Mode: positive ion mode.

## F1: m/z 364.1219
{203.0524, 100} C6H12NaO6+ (C6H11NO4 lost) | {364.1212, 33} precursor | {244.0784, 21} C8H15NNaO6+ (C4H8O4 lost) | {185.0419, 16} C6H10NaO5+ (C6H13NO5 lost) | {143.0315, 14} C4H8NaO4+ | {347.0959, 6} C12H20NaO10+ (NH3 lost) | {204.0552, 6} | {202.0681, 6} C6H13NNaO5+ (C6H10O5 lost) | {328.1014, 4} | {275.0766, 4} | {274.0919, 3}
Ion C12H23NNaO10+, likely [M+Na]+ of C12H23NO10; structure open. Confidence 0.90. tR 0.2 min.

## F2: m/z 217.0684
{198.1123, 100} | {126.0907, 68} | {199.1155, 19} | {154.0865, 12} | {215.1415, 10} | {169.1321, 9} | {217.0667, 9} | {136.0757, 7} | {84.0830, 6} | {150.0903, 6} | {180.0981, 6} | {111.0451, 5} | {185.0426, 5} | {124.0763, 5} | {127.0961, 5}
No annotation. tR 0.3 min.

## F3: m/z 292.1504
{70.0660, 100} C4H8N+ | {292.1501, 48} precursor | {130.0495, 45} C5H8NO3+ (C6H14N2O3 lost) | {112.0870, 33} C5H10N3+ (C6H12O6 lost) | {130.0964, 14} | {84.0448, 13} C4H6NO+ | {274.1387, 8} C11H20N3O5+ (H2O lost) | {230.1394, 8} | {127.0392, 7} C6H7O3+ (C5H15N3O3 lost) | {71.0706, 4} | {290.1324, 4} | {109.0282, 4} C6H5O2+ (C5H17N3O4 lost) | {97.0292, 4}
Ion formula probably C11H22N3O6+. Another ion of the same compound would help confirm this. Confidence 0.52. tR 0.3 min.

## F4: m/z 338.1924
{112.0862, 100} C5H10N3+ | {70.0656, 92} C4H8N+ | {178.0863, 78} C10H12NO2+ (C3H16N2O5 lost) | {132.1024, 61} C6H14NO2+ | {158.1292, 56} C7H16N3O+ (C6H12O6 lost) | {319.1284, 49} | {86.0974, 35} C5H12N+ | {292.1511, 25} C11H22N3O6+ (C2H6O lost) | {322.1276, 21} | {220.0964, 21} C12H14NO3+ (CH14N2O4 lost) | {130.0978, 17} C5H12N3O+ | {114.1022, 17} C5H12N3+ | {71.0681, 15} | {175.1197, 15} | {260.1164, 14} | {320.1322, 14} | {198.1108, 13} | {122.0221, 13}
Ion formula probably C13H28N3O7+. Another ion of the same compound would help confirm this. Confidence 0.66. tR 0.4 min.

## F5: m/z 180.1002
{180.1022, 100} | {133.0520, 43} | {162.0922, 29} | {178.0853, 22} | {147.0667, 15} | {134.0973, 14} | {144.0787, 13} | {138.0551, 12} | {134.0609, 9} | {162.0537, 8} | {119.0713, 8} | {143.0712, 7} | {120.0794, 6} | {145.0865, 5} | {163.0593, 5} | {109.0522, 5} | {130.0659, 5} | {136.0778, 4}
Losses from the precursor: 2 H2O to 144.0787, C2H4O2 to 120.0794. Small ions: 138.0551 C7H8NO2+. tR 0.5 min.

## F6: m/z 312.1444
{294.1341, 100} C15H20NO5+ (H2O lost) | {120.0814, 60} C8H10N+ (C7H12O6 lost) | {167.0696, 55} C9H11O3+ (C6H11NO3 lost) | {220.0993, 34} | {198.1128, 27} C10H16NO3+ (C5H6O3 lost) | {312.1439, 20} precursor | {174.0903, 18} C11H12NO+ (C4H10O5 lost) | {202.0836, 16} | {137.0605, 14} C8H9O2+ (C7H13NO4 lost) | {276.1241, 14} | {295.1367, 13} | {184.0941, 13} | {194.1175, 12} C11H16NO2+ (C4H6O4 lost) | {176.1050, 12} | {165.0552, 11} C9H9O3+ (C6H13NO3 lost) | {136.0608, 11} C4H10NO4+ (C11H12O2 lost) | {149.0610, 10} | {207.0674, 10} C14H9NO+•
Ion C15H22NO6+, likely [M+H]+ of C15H21NO6; structure open. Confidence 0.87. tR 0.5 min.

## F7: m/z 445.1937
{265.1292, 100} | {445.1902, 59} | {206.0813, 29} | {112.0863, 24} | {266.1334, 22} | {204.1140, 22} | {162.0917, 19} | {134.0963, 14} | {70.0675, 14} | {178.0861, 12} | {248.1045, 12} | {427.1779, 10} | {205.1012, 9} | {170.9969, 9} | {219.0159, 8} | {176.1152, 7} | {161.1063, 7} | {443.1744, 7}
Losses from the precursor: C6H12O6 to 265.1292. Small ions: 134.0963 C9H12N+, 112.0863 C5H10N3+. tR 0.5 min.

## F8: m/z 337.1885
{207.0650, 100} C11H11O4+ (C5H14N4 lost) | {175.0387, 56} C10H7O3+ (C6H18N4O lost) | {147.0427, 22} C7H5N3O+• | {337.1888, 20} precursor | {208.0709, 16} | {177.0550, 14} C10H9O3+ (C6H16N4O lost) | {148.0490, 10} | {270.0431, 10} | {119.0513, 9} | {149.0129, 7} | {131.1270, 6}
[M+H]+ of C16H24N4O4; best candidate, uncertain: Sinapoylagmatine, COc1cc(C=CC(=O)NCCCCN=C(N)N)cc(OC)c1O. Class: Cinnamic acids and derivatives. Confidence 0.65. tR 2.8 min.
Possible structures for C16H24N4O4 [M+H]+ (probability): Sinapoylagmatine, COc1cc(C=CC(=O)NCCCCN=C(N)N)cc(OC)c1O (65%); not listed (35%)

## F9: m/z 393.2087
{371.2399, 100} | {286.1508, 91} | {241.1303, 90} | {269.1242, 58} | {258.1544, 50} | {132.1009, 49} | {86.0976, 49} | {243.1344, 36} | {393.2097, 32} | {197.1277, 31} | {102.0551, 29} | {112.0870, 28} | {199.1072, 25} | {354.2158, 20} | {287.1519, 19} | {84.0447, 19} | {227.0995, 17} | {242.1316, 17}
Small ions: 112.0870 C5H10N3+, 102.0551 C4H8NO2+, 84.0447 C4H6NO+. Often a marker: 84.0447 (glutamate or glutamine fragment); isomers are possible. tR 3.4 min.

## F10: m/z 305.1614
{177.0545, 100} C10H9O3+ (C5H12N4 lost) | {145.0285, 71} C9H5O2+ (C6H16N4O lost) | {70.0666, 41} | {112.0876, 39} C5H10N3+ (C10H11NO3 lost) | {178.0565, 23} | {117.0323, 11} | {286.1059, 8} | {149.0577, 8} | {121.0655, 7} C8H9O+ (C7H12N4O2 lost) | {240.1013, 7} | {146.0318, 7} | {227.0949, 7} | {256.1042, 5} | {194.0819, 5} C10H12NO3+ (C5H9N3 lost)
Ion C15H21N4O3+, likely [M+H]+ of C15H20N4O3; structure open. Class: Cinnamic acids and derivatives. Confidence 0.79. tR 3.6 min.
Possible structures for C15H20N4O3 [M+H]+ (probability): COc1cc(C=CC(=O)NC2CCCN2C(=N)N)ccc1O (in silico) (17%); COc1ccc(C=CC(=O)NC2CCCN2C(=N)N)cc1O (6%); not listed (77%)

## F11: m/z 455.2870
{204.1006, 100} C10H12N4O+• | {245.1494, 95} C11H21N2O4+ | {342.2018, 88} C16H28N3O5+ (C6H11NO lost) | {147.0447, 84} C9H7O2+ | {308.1972, 57} C16H26N3O3+ (C6H13NO3 lost) | {437.2088, 55} | {163.0396, 54} C9H7O3+ | {234.1140, 27} | {183.1473, 26} | {211.1455, 21} | {309.1991, 16} | {343.2048, 15} | {119.0494, 14} C8H7O+ | {275.1779, 13} | {292.2049, 13} C21H26N+ (CH13N3O6 lost) | {246.1511, 12} | {291.1720, 11} C19H21N3+• | {205.1058, 11}
Ion formula probably C22H39N4O6+. Confidence 0.64. tR 3.7 min.

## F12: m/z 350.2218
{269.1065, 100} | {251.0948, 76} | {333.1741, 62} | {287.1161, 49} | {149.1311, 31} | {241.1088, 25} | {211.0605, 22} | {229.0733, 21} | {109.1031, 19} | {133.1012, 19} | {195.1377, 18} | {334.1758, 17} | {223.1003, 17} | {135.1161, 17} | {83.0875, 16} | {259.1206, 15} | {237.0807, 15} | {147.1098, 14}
Small ions: 135.1161 C10H15+, 133.1012 C10H13+. tR 5.2 min.

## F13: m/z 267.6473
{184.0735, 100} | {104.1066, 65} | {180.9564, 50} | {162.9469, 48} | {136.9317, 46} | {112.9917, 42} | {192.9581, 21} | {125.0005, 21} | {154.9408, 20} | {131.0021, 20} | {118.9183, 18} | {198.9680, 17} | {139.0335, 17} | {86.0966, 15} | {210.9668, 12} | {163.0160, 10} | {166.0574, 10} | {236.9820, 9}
Unassigned. tR 7.1 min.

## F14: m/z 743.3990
{483.3685, 100} C28H51O6+ | {484.3737, 35} | {171.1011, 15} C9H15O3+ | {125.0951, 9} C8H13O+ | {313.2710, 8} | {189.1113, 8} C9H17O4+ | {227.1260, 5} | {485.3719, 5} | {239.2371, 3} | {97.1025, 3}
Tentatively the lipid PI 25:1;O2 (C34H63O15P, [M+H]+). Confidence 0.67. tR 7.3 min.

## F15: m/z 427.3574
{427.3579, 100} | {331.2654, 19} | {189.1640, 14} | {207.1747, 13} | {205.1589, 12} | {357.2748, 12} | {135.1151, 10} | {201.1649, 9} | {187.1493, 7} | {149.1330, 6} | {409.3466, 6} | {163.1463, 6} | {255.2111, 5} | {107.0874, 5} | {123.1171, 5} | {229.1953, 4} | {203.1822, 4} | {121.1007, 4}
Losses from the precursor: H2O to 409.3466. Small ions: 149.1330 C11H17+, 123.1171 C9H15+, 121.1007 C9H13+. tR 7.4 min.

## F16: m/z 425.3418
{425.3412, 100} precursor | {407.3320, 32} C29H43O+ (H2O lost) | {217.1595, 25} C15H21O+ | {203.1446, 14} | {189.1634, 10} C14H21+ | {408.3343, 9} | {135.1160, 9} C10H15+ | {121.1004, 8} C9H13+ | {205.1571, 8} | {189.1269, 7} C13H17O+ | {245.1916, 7} | {201.1626, 7} | {149.1324, 7} C11H17+ | {161.1324, 6} C12H17+ | {175.1467, 6} | {109.1008, 6} C8H13+ | {191.1805, 5} | {95.0864, 5} C7H11+
Ion C29H45O2+, likely [M+H]+ of C29H44O2; structure open. Confidence 0.82. tR 7.6 min.

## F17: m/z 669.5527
{346.2712, 100} C20H37NNaO2+ | {347.2778, 21} | {184.0717, 10} | {348.2784, 3}
Ion formula probably C40H74N2NaO4+. Confidence 0.76. tR 7.7 min.

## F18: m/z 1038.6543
{534.4894, 100} | {262.2530, 84} C18H32N+ | {516.4764, 47} C34H62NO2+ | {535.4887, 37} | {517.4804, 22} | {280.2636, 20} C18H34NO+ | {696.5424, 18} C40H74NO8+ | {263.2579, 15} | {250.2531, 12} C17H32N+ | {504.4811, 11} | {272.2583, 10} C16H34NO2+ | {536.4993, 10} | {518.4894, 8} | {1020.6540, 8} | {697.5372, 6} | {233.2274, 5} | {810.6013, 5} | {505.4792, 5}
Ion C52H96NO19+, likely [M+H]+ of C52H95NO19; structure open. Class: Sphingolipids. Confidence 0.77. tR 9.3 min.

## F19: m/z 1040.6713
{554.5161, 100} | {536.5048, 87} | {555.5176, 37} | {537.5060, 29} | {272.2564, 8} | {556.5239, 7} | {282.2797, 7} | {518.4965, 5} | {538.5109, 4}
Ion formula probably C52H98NO19+. Some main peaks are unassigned, so the spectrum may be mixed. tR 9.5 min.

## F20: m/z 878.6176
{536.5041, 100} C34H66NO3+ | {554.5157, 57} C34H68NO4+ | {537.5068, 42} | {555.5186, 23} | {282.2802, 11} | {272.2583, 8} C16H34NO2+ | {538.5140, 8} | {518.4895, 5} | {300.2879, 5} | {556.5138, 4} | {264.2721, 4} | {810.5925, 3} | {519.5009, 3}
Tentatively the lipid Hex2Cer 34:1;O3 (C46H87NO14, [M+H]+). Confidence 0.74. tR 9.7 min.

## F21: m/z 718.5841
{538.5205, 100} C34H68NO3+ (C6H12O6 lost) | {539.5226, 41} | {556.5314, 28} C34H70NO4+ (C6H10O5 lost) | {284.2955, 23} C18H38NO+ | {266.2849, 14} C18H36N+ | {557.5333, 13} | {272.2576, 12} C16H34NO2+ | {520.5119, 10} | {540.5267, 7} | {285.2993, 5} | {302.3047, 4} | {521.5095, 3} | {273.2618, 3}
Probably HexCer 34:0;O3, C40H79NO9, as [M+H]+. Confidence 0.77. tR 10.5 min.

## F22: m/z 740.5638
{262.2532, 100} C18H32N+ | {544.5086, 26} | {263.2549, 19} | {740.5669, 18} precursor | {562.5229, 17} | {250.2520, 15} C17H32N+ | {280.2642, 13} C18H34NO+ | {545.5114, 11} | {546.5220, 10} | {724.5778, 8} | {300.2916, 7} | {532.5172, 7} | {563.5244, 5} | {121.1019, 5} C9H13+ | {233.2217, 4} | {245.2339, 3} | {365.2739, 3} | {299.0617, 3}
Probably HexCer 34:0;O3, C40H79NO9, as [M+Na]+. Another ion of the same compound would help confirm this. Confidence 0.79. tR 10.5 min.

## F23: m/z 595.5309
{339.2897, 100} C21H39O3+ | {313.2732, 91} C19H37O3+ | {314.2784, 25} | {577.5219, 25} | {340.2944, 20} | {95.0860, 8} C7H11+ | {578.5225, 8} | {239.2371, 7} C16H31O+ | {265.2534, 7} C18H33O+ | {109.1019, 6} C8H13+ | {135.1151, 5} | {257.2433, 4} | {121.1019, 4} | {137.1326, 4} | {149.1345, 3} | {81.0686, 3} | {315.2849, 3}
Ion formula probably C37H71O5+. tR 11.0 min.

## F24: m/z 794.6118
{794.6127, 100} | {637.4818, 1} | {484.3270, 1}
Ion formula C44H85NNaO9+; adduct and structure open. Another ion of the same compound would help confirm this. tR 11.2 min.

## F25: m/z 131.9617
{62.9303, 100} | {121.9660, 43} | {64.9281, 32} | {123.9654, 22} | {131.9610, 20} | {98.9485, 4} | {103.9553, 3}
Likely inorganic or metal-containing ion. Confidence 0.80. tR 13.1 min.

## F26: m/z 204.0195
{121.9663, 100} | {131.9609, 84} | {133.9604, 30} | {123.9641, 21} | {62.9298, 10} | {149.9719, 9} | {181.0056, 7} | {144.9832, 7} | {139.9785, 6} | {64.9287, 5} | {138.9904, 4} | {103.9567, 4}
Likely inorganic or metal-containing ion. Confidence 0.80. tR 13.2 min.

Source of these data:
Source given for the study: food metagenome
Instrument: maXis
Setting: solid material, frozen
Material: Bagel
Extract: ethanol-water (19:1)
Method: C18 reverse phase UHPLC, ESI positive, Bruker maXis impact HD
Food category: food_source_plant
Project: GFOP - Food - Beverage - Data set 1
Accession: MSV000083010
